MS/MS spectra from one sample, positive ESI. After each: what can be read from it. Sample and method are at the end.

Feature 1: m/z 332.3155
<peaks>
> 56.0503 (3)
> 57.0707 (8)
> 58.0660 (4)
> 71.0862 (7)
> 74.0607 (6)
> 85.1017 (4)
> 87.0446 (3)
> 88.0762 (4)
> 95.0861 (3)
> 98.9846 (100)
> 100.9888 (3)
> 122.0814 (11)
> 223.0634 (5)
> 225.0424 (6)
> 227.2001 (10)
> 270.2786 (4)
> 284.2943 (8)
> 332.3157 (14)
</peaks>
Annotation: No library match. Formula: undetermined. Small ions: 122.0814 C4H12NO3+, 74.0607 C3H8NO+, 71.0862 C5H11+, 57.0707 C4H9+. Observed at 26.1 min.

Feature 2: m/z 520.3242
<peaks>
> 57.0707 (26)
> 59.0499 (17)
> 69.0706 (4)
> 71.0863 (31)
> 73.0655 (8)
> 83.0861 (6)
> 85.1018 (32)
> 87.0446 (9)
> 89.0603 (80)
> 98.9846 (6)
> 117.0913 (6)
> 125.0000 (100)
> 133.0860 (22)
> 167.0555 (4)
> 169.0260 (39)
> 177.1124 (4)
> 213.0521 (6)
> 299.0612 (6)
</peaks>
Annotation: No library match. Formula: undetermined. Small ions: 117.0913 C6H13O2+, 89.0603 C4H9O2+, 87.0446 C4H7O2+, 85.1018 C6H13+, 83.0861 C6H11+, 73.0655 C4H9O+, 71.0863 C5H11+, 59.0499 C3H7O+, 57.0707 C4H9+. Observed at 26.2 min.

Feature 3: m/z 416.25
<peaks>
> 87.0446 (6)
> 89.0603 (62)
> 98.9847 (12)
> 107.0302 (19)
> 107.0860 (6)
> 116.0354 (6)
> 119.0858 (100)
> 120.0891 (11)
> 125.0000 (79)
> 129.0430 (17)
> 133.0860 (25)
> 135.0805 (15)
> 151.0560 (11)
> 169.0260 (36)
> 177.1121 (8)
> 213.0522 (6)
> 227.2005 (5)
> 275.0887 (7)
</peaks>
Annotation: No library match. Formula: undetermined. Small ions: 119.0858 C9H11+, 116.0354 C4H6NO3+, 107.0860 C8H11+, 89.0603 C4H9O2+, 87.0446 C4H7O2+. Observed at 26.2 min.

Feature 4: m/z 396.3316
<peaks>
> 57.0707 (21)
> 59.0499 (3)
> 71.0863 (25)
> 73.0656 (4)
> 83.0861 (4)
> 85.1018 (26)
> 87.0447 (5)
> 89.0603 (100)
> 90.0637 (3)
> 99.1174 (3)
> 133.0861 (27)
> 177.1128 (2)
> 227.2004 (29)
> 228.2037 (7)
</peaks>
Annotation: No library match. Formula: undetermined. Small ions: 89.0603 C4H9O2+, 85.1018 C6H13+, 71.0863 C5H11+, 57.0707 C4H9+. Observed at 26.2 min.

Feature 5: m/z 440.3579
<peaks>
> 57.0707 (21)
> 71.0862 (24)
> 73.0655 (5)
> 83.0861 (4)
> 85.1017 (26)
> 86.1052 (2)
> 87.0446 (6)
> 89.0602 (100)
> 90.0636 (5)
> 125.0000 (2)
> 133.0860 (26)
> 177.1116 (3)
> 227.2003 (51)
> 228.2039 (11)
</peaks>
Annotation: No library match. Formula: undetermined. Small ions: 89.0602 C4H9O2+, 87.0446 C4H7O2+, 85.1017 C6H13+, 73.0655 C4H9O+, 71.0862 C5H11+, 57.0707 C4H9+. Observed at 26.2 min.

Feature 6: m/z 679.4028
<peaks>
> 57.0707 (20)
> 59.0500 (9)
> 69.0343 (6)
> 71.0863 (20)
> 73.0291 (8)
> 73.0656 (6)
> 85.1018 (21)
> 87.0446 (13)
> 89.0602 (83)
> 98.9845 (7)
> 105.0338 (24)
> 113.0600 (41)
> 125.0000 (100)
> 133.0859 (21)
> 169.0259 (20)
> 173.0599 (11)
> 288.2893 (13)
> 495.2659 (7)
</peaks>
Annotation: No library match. Formula: undetermined. Small ions: 113.0600 C6H9O2+, 89.0602 C4H9O2+, 87.0446 C4H7O2+, 85.1018 C6H13+, 73.0656 C4H9O+, 73.0291 C3H5O2+, 71.0863 C5H11+, 69.0343 C4H5O+, 59.0500 C3H7O+, 57.0707 C4H9+. Observed at 26.2 min.

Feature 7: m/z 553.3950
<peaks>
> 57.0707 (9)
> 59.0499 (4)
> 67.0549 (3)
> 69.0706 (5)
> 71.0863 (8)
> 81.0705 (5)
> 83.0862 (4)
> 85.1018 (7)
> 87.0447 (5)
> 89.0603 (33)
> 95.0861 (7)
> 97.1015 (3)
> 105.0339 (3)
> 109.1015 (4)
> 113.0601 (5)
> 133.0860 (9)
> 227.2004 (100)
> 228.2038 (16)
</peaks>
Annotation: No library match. Formula: undetermined. Small ions: 95.0861 C7H11+, 89.0603 C4H9O2+, 85.1018 C6H13+, 81.0705 C6H9+, 71.0863 C5H11+, 57.0707 C4H9+. Observed at 26.2 min.

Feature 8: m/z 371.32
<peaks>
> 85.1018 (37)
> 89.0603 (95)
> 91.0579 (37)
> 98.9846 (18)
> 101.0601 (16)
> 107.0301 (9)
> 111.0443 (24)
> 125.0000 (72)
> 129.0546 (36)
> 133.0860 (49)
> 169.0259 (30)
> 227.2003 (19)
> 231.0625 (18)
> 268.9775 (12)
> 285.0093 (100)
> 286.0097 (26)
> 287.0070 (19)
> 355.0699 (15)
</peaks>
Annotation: Reads as siloxane background ion. This scan alone may not settle the call. (p = 0.93). Observed at 26.2 min.

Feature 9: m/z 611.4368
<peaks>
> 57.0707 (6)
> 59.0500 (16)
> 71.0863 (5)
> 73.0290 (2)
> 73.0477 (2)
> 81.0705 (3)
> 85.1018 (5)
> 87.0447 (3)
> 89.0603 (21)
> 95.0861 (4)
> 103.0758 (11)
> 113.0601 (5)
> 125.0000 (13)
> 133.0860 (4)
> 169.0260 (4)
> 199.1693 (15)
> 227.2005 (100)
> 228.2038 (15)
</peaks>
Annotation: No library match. Formula: undetermined. Small ions: 103.0758 C5H11O2+, 89.0603 C4H9O2+, 59.0500 C3H7O+, 57.0707 C4H9+. Observed at 26.2 min.

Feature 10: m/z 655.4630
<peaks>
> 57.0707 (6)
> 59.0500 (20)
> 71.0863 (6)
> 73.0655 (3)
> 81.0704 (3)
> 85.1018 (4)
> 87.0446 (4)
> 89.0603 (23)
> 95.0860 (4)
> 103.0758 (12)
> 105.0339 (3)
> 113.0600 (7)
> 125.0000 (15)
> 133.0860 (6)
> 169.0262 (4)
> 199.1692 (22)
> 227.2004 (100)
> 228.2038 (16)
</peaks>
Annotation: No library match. Formula: undetermined. Small ions: 113.0600 C6H9O2+, 103.0758 C5H11O2+, 89.0603 C4H9O2+, 71.0863 C5H11+, 59.0500 C3H7O+, 57.0707 C4H9+. Observed at 26.2 min.

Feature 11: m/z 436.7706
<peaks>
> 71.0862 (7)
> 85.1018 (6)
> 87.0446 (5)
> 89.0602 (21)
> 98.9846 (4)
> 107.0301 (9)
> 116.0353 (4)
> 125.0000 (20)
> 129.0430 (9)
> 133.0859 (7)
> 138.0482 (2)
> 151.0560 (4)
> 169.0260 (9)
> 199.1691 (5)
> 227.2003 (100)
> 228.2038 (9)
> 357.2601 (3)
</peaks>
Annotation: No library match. Formula: undetermined. Small ions: 89.0602 C4H9O2+, 87.0446 C4H7O2+, 85.1018 C6H13+, 71.0862 C5H11+. Observed at 26.2 min.

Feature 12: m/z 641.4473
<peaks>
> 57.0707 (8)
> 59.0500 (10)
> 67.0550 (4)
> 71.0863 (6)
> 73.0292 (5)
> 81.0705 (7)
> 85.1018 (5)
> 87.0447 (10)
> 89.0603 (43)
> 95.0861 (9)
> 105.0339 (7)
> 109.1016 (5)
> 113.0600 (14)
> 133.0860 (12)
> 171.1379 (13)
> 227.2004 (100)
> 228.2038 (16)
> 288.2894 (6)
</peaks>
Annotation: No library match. Formula: undetermined. Small ions: 113.0600 C6H9O2+, 95.0861 C7H11+, 89.0603 C4H9O2+, 87.0447 C4H7O2+, 81.0705 C6H9+, 73.0292 C3H5O2+, 71.0863 C5H11+, 59.0500 C3H7O+, 57.0707 C4H9+. Observed at 26.2 min.

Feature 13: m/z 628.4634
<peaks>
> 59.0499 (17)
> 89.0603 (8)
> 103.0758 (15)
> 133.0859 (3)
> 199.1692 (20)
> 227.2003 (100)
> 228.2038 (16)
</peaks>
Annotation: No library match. Formula: undetermined. Small ions: 103.0758 C5H11O2+, 89.0603 C4H9O2+, 59.0499 C3H7O+. Observed at 26.2 min.

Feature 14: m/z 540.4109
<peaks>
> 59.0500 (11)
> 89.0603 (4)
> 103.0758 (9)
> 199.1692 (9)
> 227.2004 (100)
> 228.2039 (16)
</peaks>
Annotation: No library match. Formula: undetermined. Small ions: 103.0758 C5H11O2+, 59.0500 C3H7O+. Observed at 26.2 min.

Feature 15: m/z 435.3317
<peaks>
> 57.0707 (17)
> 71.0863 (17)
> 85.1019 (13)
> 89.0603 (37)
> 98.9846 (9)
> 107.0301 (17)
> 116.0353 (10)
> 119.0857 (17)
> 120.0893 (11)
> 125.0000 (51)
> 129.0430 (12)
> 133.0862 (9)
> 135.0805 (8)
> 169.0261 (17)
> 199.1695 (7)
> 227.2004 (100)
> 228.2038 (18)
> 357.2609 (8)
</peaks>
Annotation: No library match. Formula: undetermined. Small ions: 119.0857 C9H11+, 116.0353 C4H6NO3+, 89.0603 C4H9O2+, 85.1019 C6H13+, 71.0863 C5H11+, 57.0707 C4H9+. Observed at 26.2 min.

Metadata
Source: Theonella swinhoei
MS platform: Q Exactive
Preparation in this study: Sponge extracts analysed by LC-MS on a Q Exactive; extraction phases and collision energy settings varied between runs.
Title: Theonella swinhoei (white chemotype)
